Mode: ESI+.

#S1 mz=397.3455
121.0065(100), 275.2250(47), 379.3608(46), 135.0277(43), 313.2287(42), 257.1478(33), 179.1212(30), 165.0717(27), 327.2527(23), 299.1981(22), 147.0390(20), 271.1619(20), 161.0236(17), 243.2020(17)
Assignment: Tentative composition C28H45O+. A better scan would help confirm this. Some main peaks are unassigned, so the spectrum may be mixed. Observed at 17.2 min.

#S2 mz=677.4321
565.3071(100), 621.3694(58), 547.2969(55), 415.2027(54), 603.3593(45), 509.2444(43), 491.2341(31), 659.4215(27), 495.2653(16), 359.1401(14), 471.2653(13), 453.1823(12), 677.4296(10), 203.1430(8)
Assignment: Tentative composition C42H62O5P+. Observed at 17.3 min.
Annotated peaks: 677.4296: C42H62O5P+ (precursor); 659.4215: C42H60O4P+ loss of H2O; 621.3694: C38H54O5P+ loss of C4H8; 603.3593: C38H52O4P+ loss of C4H10O; 565.3071: C34H46O5P+ loss of C8H16; 547.2969: C34H44O4P+ loss of C8H18O; 509.2444: C30H38O5P+ loss of C12H24; 495.2653: C30H40O4P+ loss of C12H22O; 491.2341: C30H36O4P+ loss of C12H26O; 471.2653: C28H40O4P+; 453.1823: C26H30O5P+; 415.2027: C24H32O4P+; 359.1401: C20H24O4P+; 203.1430: C14H19O+

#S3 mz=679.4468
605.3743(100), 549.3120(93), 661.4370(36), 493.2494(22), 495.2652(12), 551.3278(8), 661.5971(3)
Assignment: Ranked ion formulas (unconfirmed): C44H59N2O4+ (score 0.18, explains 87%). Losses from the precursor: H2O to 661.4370. Observed at 16.6 min.

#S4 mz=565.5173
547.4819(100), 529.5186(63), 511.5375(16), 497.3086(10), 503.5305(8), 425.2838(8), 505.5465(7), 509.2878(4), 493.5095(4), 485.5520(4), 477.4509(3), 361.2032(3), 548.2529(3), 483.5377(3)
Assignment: Composition C36H69O4+; not identified further. A better scan would help confirm this. Some main peaks are unassigned, so the spectrum may be mixed. Observed at 16.9 min.

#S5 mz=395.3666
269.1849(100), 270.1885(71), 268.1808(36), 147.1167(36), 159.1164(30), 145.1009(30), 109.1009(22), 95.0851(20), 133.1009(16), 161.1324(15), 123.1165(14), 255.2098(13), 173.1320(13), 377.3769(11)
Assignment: Tentative composition C29H47+. Likely class: Steroids and steroid derivatives. A better scan would help confirm this. Observed at 16.6 min.
Annotated peaks: 255.2098: C19H27+ loss of C10H20; 173.1320: C13H17+; 161.1324: C12H17+; 159.1164: C12H15+; 147.1167: C11H15+; 145.1009: C11H13+; 133.1009: C10H13+; 123.1165: C9H15+; 109.1009: C8H13+; 95.0851: C7H11+
Structure candidates, most likely first: Ikshusterol, CCC(CCC(C)C1CCC2C3C(O)C=C4CC(O)CCC4(C)C3CCC12C)C(C)C as [M+H-2H2O]+ (0.15); Stigmast-4-ene-3,6-diol, CCC(CCC(C)C1CCC2C3CC(O)C4=CC(O)CCC4(C)C3CCC12C)C(C)C as [M+H-2H2O]+ (0.04); CCC(CCC(C)C1CCC2C3C=CC4=CC=CCC4(C)C3CCC12C)C(C)C as [M+H]+ (0.03); none of these (0.78)

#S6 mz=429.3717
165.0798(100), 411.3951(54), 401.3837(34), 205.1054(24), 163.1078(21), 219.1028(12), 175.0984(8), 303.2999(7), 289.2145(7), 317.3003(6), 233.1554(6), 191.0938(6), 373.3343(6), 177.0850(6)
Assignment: Composition C29H49O2+; not identified further. A better scan would help confirm this. Some main peaks are unassigned, so the spectrum may be mixed. Observed at 16.2 min.

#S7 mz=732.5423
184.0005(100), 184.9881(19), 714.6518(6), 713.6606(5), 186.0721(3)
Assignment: Tentative composition C40H77NO8P+. The selected precursor is its M+2 isotope peak. Observed at 17.1 min.

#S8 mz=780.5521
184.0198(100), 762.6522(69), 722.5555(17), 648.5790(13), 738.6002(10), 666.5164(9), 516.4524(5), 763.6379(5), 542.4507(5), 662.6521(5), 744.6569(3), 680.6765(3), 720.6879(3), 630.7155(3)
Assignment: Tentative composition C44H79NO8P+. Observed at 17.3 min.

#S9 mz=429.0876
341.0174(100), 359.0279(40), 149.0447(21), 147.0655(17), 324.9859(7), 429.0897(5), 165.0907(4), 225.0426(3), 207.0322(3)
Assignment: Likely siloxane background ion. Observed at 16.8 min.

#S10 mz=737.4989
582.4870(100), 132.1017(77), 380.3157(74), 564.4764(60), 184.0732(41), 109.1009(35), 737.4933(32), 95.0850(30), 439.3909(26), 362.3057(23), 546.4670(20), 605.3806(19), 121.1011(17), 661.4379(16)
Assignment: Low-mass fragments fit 132.1017 C6H14NO2+, 121.1011 C9H13+, 109.1009 C8H13+, 95.0850 C7H11+. Observed at 16.4 min.

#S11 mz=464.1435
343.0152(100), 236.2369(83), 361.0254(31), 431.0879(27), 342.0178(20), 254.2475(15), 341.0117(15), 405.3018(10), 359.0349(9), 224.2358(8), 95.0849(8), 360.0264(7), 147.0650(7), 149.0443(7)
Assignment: Low-mass fragments fit 95.0849 C7H11+. Observed at 16.9 min.

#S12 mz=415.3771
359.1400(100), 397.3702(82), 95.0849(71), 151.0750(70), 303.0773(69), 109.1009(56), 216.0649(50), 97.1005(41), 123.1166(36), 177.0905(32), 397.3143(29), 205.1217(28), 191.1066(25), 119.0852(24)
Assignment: Ion C25H51O4+, likely [M+H]+ of C25H50O4; structure open. Observed at 17.3 min.

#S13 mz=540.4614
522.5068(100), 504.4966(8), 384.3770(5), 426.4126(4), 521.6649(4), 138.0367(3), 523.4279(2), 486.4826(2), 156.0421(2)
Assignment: Composition C32H62NO5+; not identified further. A better scan would help confirm this. Some main peaks are unassigned, so the spectrum may be mixed. Observed at 17.2 min.

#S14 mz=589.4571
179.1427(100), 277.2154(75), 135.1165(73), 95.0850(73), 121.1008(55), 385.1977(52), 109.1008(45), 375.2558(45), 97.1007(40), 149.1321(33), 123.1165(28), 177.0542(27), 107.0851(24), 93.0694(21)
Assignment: Ranked ion formulas (unconfirmed): C35H61N2O5+ (score 0.19, explains 85%). Low-mass fragments fit 149.1321 C11H17+, 135.1165 C10H15+, 123.1165 C9H15+, 121.1008 C9H13+, 109.1008 C8H13+, 107.0851 C8H11+, 97.1007 C7H13+, 95.0850 C7H11+, 93.0694 C7H9+. Observed at 17.1 min.

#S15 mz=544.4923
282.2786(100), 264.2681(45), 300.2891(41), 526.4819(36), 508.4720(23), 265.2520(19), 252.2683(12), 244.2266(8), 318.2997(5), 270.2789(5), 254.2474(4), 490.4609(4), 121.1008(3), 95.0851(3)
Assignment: A weak lead: Cer 32:0;O4, C32H65NO5, [M+H]+. Observed at 17.1 min.
Annotated peaks: 526.4819: C32H64NO4+ loss of H2O; 508.4720: C32H62NO3+ loss of 2 H2O; 318.2997: C18H40NO3+; 300.2891: C18H38NO2+; 282.2786: C18H36NO+; 270.2789: C17H36NO+; 265.2520: C18H33O+; 264.2681: C18H34N+; 254.2474: C16H32NO+; 252.2683: C17H34N+; 244.2266: C14H30NO2+

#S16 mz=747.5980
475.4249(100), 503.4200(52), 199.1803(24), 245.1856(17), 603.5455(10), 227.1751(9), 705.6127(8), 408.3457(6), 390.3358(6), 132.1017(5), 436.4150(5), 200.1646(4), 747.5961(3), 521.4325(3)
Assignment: Ranked ion formulas (unconfirmed): C41H84N2O7P+ (score 0.51, explains 95%); C43H79N4O6+ (score 0.09, explains 95%). Top candidate: [M+H]+ of C41H83N2O7P. Assuming C41H84N2O7P+: assigned ions: 503.4200 C29H60O4P+, 475.4249 C28H60O3P+, 436.4150 C28H54NO2+, 408.3457 C25H46NO3+, 390.3358 C25H44NO2+, 245.1856 C12H25N2O3+, 227.1751 C12H23N2O2+, 199.1803 C11H23N2O+, 132.1017 C6H14NO2+. Observed at 16.5 min.

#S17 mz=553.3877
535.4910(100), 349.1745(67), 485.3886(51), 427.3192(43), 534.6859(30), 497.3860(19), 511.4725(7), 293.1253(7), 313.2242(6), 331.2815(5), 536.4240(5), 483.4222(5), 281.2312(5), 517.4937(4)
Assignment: Tentative composition C35H53O5+. A better scan would help confirm this. Some main peaks are unassigned, so the spectrum may be mixed. Observed at 17.3 min.

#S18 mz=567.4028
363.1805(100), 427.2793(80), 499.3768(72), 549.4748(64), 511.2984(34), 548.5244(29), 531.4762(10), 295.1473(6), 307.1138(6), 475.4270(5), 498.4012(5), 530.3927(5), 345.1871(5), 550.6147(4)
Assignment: Composition C36H55O5+; not identified further. A better scan would help confirm this. Some main peaks are unassigned, so the spectrum may be mixed. Observed at 17.2 min.

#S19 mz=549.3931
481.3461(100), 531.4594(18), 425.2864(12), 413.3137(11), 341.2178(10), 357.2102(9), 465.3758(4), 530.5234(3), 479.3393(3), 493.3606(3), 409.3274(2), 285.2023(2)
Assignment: Tentative composition C36H53O4+. Likely class: Prenol lipids. A better scan would help confirm this. Observed at 17.4 min.
Annotated peaks: 481.3461: C35H45O+ loss of CH8O3

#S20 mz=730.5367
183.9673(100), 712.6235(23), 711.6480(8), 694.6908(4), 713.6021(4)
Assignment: Tentative composition C40H77NO8P+. A better scan would help confirm this. Some main peaks are unassigned, so the spectrum may be mixed. Observed at 17.2 min.

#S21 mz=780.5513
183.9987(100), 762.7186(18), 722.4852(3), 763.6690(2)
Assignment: Tentative composition C44H79NO8P+. A better scan would help confirm this. Observed at 16.6 min.

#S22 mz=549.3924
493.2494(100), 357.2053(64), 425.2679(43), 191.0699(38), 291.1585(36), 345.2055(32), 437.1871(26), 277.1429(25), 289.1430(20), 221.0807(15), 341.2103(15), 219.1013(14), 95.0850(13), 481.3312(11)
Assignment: Tentative composition C36H53O4+. Observed at 16.5 min.
Annotated peaks: 481.3312: C31H45O4+ loss of C5H8; 425.2679: C27H37O4+ loss of C9H16; 357.2053: C22H29O4+ loss of C14H24; 345.2055: C21H29O4+; 341.2103: C22H29O3+; 291.1585: C17H23O4+; 289.1430: C17H21O4+; 277.1429: C16H21O4+; 221.0807: C12H13O4+; 219.1013: C13H15O3+; 191.0699: C11H11O3+; 95.0850: C7H11+

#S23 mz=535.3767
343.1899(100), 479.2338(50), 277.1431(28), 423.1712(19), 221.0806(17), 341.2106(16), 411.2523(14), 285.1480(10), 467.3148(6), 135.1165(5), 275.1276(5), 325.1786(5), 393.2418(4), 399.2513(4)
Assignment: Tentative composition C35H51O4+. Likely class: Prenol lipids. Observed at 16.9 min.
Annotated peaks: 467.3148: C30H43O4+ loss of C5H8; 411.2523: C26H35O4+ loss of C9H16; 399.2513: C25H35O4+ loss of C10H16; 393.2418: C26H33O3+ loss of C9H18O; 343.1899: C21H27O4+ loss of C14H24; 341.2106: C22H29O3+ loss of C13H22O; 325.1786: C21H25O3+; 285.1480: C18H21O3+; 277.1431: C16H21O4+; 275.1276: C16H19O4+; 221.0806: C12H13O4+; 135.1165: C10H15+

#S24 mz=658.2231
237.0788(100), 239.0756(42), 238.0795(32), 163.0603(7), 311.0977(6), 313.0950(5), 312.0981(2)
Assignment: Ranked ion formulas (unconfirmed): C34H37NNaO11+ (score 0.21, explains 100%). Observed at 17.0 min.

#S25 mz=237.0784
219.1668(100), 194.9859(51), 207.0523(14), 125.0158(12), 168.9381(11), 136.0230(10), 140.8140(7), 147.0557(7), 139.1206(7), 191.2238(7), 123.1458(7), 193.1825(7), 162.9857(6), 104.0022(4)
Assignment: Tentative composition C12H14ClN2O+. A better scan would help confirm this. Some main peaks are unassigned, so the spectrum may be mixed. Observed at 17.1 min.

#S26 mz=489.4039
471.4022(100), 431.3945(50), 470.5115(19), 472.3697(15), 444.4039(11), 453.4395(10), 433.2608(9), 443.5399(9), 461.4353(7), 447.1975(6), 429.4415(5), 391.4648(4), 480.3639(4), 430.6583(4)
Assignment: Tentative composition C30H53N2O3+. A better scan would help confirm this. Some main peaks are unassigned, so the spectrum may be mixed. Observed at 16.4 min.

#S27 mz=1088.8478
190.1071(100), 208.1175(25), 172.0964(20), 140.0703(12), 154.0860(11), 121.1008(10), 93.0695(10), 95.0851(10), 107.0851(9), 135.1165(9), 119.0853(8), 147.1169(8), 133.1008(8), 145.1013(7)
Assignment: Low-mass fragments fit 154.0860 C8H12NO2+, 147.1169 C11H15+, 145.1013 C11H13+, 140.0703 C7H10NO2+, 135.1165 C10H15+, 133.1008 C10H13+, 121.1008 C9H13+, 119.0853 C9H11+, 107.0851 C8H11+, 95.0851 C7H11+, 93.0695 C7H9+. Observed at 17.4 min.

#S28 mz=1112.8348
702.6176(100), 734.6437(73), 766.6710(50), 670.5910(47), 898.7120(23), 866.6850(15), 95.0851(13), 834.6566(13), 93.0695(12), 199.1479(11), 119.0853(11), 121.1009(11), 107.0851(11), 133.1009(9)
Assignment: Low-mass fragments fit 133.1009 C10H13+, 121.1009 C9H13+, 119.0853 C9H11+, 107.0851 C8H11+, 95.0851 C7H11+, 93.0695 C7H9+. Observed at 16.6 min.

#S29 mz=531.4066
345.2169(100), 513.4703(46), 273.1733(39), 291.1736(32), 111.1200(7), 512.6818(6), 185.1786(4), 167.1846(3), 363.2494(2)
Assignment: Tentative composition C30H59O5S+. A better scan would help confirm this. Some main peaks are unassigned, so the spectrum may be mixed. Observed at 17.0 min.

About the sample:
Source given for the study: soil microbial community
Instrument: LTQ Orbitrap Velos Pro
This injection: treatment: rewetting with water to 19% gravimetric water; material: arid grassland soil; time: 10 min after wet-up; method: LC-MS/MS positive mode, reversed-phase lipidomics
Project: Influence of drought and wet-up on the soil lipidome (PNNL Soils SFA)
